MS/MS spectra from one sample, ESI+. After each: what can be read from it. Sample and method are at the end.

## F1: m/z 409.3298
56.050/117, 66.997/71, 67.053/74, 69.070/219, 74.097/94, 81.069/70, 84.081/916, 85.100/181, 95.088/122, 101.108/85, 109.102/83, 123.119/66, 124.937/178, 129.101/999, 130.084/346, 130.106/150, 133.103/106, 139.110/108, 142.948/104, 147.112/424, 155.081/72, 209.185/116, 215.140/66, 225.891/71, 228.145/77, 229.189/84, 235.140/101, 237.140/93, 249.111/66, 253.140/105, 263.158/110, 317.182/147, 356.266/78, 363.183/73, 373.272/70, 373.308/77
By mass alone: 147.112 C6H15N2O2+, 84.081 C5H10N+, 74.097 C4H12N+, 69.070 C5H9+, 67.053 C5H7+, 56.050 C3H6N+. Possible markers: 84.081 (lysine or pipecolate immonium).

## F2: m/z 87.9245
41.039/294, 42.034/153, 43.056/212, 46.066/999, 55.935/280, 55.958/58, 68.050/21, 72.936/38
No annotation.

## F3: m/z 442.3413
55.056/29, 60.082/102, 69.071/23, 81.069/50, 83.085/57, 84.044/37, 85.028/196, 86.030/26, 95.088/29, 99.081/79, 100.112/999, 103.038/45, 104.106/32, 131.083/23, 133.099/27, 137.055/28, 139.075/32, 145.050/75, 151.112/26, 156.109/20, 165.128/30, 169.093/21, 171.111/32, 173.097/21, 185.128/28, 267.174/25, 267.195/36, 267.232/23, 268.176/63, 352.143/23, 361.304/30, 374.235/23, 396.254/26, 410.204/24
Candidate ion formulas, none certain: C27H44N3O2+ (59% of fragment height). By mass alone: 100.112 C6H14N+, 99.081 C6H11O+, 85.028 C4H5O2+, 83.085 C6H11+. Possible markers: 85.028 (the acylcarnitine marker).

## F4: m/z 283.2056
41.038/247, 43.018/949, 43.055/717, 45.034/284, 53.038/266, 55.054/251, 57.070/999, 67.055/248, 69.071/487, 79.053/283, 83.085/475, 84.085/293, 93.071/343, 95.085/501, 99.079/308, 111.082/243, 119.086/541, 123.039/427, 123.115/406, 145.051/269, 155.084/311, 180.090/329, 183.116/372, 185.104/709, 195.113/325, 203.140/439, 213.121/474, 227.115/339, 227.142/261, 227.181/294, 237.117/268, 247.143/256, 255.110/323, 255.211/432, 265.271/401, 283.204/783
Tentative composition C20H27O+. A better scan would help confirm this.

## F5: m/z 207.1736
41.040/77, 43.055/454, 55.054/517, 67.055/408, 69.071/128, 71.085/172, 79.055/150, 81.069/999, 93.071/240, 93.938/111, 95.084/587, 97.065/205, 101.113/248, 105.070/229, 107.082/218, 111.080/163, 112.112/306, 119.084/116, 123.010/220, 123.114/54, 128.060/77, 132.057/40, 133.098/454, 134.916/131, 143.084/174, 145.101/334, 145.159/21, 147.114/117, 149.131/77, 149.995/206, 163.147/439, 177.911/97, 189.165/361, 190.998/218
The ion is C14H23O+.

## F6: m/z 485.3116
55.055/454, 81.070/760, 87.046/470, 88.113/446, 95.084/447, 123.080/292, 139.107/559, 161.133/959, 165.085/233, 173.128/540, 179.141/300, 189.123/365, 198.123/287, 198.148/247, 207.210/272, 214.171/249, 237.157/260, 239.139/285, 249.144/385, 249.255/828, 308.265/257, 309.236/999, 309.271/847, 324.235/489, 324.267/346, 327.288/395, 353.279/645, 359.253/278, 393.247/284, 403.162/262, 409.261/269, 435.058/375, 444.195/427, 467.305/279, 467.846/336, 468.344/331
By mass alone: 161.133 C12H17+, 123.080 C8H11O+, 81.070 C6H9+.

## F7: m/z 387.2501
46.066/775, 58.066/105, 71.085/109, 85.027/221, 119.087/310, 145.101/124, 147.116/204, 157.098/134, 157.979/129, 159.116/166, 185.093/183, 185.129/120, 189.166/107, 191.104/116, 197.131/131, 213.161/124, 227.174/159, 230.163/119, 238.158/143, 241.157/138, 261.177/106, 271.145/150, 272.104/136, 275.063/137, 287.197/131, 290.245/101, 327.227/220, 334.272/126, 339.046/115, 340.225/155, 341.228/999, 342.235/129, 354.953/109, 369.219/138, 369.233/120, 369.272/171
By mass alone: 159.116 C12H15+, 147.116 C11H15+, 145.101 C11H13+, 71.085 C5H11+, 58.066 C3H8N+, 46.066 C2H8N+.

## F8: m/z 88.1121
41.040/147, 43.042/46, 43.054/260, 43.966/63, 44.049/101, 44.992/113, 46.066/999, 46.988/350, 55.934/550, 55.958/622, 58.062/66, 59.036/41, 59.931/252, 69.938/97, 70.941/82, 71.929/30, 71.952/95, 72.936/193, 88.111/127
Likely formula C5H13N ([M+H]+, ion C5H14N+). Some main peaks are unassigned, so the spectrum may be mixed.

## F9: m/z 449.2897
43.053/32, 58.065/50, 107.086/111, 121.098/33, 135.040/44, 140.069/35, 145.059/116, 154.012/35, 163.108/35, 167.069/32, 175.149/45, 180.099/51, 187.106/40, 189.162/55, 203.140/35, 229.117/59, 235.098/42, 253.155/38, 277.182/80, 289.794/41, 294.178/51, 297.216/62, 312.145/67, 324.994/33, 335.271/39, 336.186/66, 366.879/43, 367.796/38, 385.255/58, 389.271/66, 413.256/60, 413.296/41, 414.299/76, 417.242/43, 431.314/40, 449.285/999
Neutral losses: C2H4O2 to 389.271. By mass alone: 163.108 C6H15N2O3+, 58.065 C3H8N+.

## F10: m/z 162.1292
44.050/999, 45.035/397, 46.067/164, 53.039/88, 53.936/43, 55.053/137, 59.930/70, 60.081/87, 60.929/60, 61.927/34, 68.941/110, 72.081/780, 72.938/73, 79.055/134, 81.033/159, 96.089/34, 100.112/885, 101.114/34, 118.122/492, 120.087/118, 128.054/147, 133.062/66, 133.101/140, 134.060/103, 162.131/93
By mass alone: 133.101 C10H13+, 100.112 C6H14N+, 79.055 C6H7+, 53.039 C4H5+, 44.050 C2H6N+.

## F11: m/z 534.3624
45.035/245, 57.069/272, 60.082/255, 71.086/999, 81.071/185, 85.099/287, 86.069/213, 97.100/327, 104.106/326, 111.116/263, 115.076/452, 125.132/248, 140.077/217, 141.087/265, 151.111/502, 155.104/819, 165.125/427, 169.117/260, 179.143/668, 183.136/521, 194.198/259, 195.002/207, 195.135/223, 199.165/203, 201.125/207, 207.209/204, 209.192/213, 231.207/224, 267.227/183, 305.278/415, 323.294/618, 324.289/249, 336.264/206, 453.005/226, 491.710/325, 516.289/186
By mass alone: 125.132 C9H17+, 115.076 C6H11O2+, 111.116 C8H15+, 104.106 C5H14NO+, 57.069 C4H9+. Possible markers: 104.106 (choline).

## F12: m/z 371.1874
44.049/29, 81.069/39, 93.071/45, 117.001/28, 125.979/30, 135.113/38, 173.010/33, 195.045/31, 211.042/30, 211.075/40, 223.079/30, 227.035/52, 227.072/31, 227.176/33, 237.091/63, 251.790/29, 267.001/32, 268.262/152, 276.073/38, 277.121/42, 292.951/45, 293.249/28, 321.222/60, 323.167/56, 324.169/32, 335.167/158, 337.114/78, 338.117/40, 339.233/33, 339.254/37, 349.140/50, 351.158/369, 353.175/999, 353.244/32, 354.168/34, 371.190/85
Tentative composition C20H24FN4O2+.

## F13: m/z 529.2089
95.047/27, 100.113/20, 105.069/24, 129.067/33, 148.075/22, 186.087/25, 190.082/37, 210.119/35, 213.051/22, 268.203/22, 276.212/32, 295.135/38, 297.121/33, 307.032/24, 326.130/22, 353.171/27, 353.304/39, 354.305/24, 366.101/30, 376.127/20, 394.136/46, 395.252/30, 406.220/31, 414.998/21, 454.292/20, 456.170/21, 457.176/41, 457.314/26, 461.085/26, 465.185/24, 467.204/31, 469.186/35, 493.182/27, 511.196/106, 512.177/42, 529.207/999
Neutral losses: C8H13NO5 to 326.130. By mass alone: 105.069 C8H9+, 100.113 C6H14N+.

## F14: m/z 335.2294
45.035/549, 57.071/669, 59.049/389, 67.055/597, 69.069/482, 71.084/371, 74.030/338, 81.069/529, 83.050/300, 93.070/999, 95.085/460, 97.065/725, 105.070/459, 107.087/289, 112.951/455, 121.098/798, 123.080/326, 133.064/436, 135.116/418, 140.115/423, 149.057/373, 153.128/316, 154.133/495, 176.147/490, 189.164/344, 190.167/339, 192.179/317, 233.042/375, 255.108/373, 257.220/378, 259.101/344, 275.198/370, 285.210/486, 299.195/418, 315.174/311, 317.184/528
By mass alone: 105.070 C8H9+, 97.065 C6H9O+, 95.085 C7H11+, 93.070 C7H9+, 81.069 C6H9+, 67.055 C5H7+, 59.049 C3H7O+, 57.071 C4H9+.

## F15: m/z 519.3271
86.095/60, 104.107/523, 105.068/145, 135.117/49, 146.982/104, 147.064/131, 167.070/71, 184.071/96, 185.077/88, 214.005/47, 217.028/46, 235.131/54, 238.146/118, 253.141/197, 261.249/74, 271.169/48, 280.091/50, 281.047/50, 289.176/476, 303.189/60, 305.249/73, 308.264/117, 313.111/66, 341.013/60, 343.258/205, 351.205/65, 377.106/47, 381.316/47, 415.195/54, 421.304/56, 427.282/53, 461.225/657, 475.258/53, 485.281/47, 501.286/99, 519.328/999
By mass alone: 135.117 C10H15+, 104.107 C5H14NO+. Possible markers: 104.107 (choline).

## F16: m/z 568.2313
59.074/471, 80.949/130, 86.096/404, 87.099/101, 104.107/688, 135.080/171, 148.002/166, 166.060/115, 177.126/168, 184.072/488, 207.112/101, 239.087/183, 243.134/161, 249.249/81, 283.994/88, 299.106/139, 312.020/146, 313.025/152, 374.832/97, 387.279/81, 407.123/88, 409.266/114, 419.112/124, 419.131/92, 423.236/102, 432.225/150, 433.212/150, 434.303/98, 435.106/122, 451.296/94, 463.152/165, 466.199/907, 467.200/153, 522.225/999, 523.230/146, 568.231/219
By mass alone: 104.107 C5H14NO+, 86.096 C5H12N+. Possible markers: 104.107 (choline).

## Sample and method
Sample origin: Homo sapiens
Acquired on: 6545 Q-TOF LC/MS
Project: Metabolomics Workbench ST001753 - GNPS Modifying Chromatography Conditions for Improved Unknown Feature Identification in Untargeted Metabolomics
